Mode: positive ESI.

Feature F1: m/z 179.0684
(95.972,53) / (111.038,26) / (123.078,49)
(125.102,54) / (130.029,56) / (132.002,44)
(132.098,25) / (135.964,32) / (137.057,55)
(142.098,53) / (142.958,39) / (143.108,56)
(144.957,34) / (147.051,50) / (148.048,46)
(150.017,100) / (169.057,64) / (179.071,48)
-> Ion formula probably C8H12NaO3+. Another ion of the same compound would help confirm this. Some main peaks are unassigned, so the spectrum may be mixed. Eluted at 82 s.

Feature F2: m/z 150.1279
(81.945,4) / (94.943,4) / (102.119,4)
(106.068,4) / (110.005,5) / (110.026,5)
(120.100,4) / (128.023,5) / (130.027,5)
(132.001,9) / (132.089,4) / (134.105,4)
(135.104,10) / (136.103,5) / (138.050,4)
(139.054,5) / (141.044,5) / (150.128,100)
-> Ion formula probably C10H16N+. Eluted at 119 s.

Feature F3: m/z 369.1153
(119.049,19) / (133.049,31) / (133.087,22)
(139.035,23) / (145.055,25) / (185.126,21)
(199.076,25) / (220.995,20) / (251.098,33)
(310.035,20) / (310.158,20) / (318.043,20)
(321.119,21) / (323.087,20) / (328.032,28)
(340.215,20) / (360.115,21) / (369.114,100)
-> Ion formula probably C15H22NaO9+. Another ion of the same compound would help confirm this. Some main peaks are unassigned, so the spectrum may be mixed. Eluted at 137 s.

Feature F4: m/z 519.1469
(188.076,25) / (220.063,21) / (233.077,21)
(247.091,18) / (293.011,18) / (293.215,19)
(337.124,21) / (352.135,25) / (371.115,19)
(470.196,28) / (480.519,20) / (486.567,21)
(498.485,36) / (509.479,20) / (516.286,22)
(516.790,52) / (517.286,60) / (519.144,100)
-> Composition C23H28NaO12+; not identified further. Another ion of the same compound would help confirm this. Some main peaks are unassigned, so the spectrum may be mixed. Eluted at 203 s.

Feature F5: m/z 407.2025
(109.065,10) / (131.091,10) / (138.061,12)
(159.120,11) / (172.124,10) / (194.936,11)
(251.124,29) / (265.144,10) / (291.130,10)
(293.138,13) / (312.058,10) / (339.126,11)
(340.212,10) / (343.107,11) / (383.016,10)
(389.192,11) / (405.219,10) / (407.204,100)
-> Ion formula probably C20H32NaO7+. This spectrum alone may not be enough to confirm it. Eluted at 222 s.

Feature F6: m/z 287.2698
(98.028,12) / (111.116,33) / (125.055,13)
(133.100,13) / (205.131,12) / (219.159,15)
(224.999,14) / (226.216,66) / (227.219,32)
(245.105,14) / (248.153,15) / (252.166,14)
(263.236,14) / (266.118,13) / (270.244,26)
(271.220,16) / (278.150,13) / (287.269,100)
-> Ion formula probably C16H35N2O2+. Some main peaks are unassigned, so the spectrum may be mixed. Eluted at 270 s.

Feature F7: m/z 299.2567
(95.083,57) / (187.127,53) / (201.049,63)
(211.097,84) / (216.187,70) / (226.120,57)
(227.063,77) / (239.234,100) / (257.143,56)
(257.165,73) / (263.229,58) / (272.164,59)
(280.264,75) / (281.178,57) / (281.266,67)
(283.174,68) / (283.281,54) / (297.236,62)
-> Ion formula probably C18H35O3+. Some main peaks are unassigned, so the spectrum may be mixed. Eluted at 339 s.

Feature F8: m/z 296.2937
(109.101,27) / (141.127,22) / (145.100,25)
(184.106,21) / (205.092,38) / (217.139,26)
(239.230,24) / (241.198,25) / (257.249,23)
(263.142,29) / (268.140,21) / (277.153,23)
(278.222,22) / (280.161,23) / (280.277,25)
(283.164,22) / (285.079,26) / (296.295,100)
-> Ion formula probably C19H38NO+. Another ion of the same compound would help confirm this. Some main peaks are unassigned, so the spectrum may be mixed. Eluted at 348 s.

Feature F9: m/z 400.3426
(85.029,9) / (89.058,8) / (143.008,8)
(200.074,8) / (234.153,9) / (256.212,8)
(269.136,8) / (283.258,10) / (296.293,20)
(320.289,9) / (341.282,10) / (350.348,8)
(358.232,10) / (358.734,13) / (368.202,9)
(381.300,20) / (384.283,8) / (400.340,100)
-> Ion formula probably C23H46NO4+. Eluted at 369 s.

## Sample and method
Sample origin: Homo sapiens
Instrument: maXis
Study design: Molecular traces left on hands and phones were sampled from volunteers, repeated 4 months after a first collection. The study asks how stable personal skin and lifestyle chemistry is on hands and phones over time.
This injection: method: maXis Impact, ESI positive; material: hand skin swab; time: 4 months after first collection (Time2); extract: ethanol-water (1:1)
Dataset: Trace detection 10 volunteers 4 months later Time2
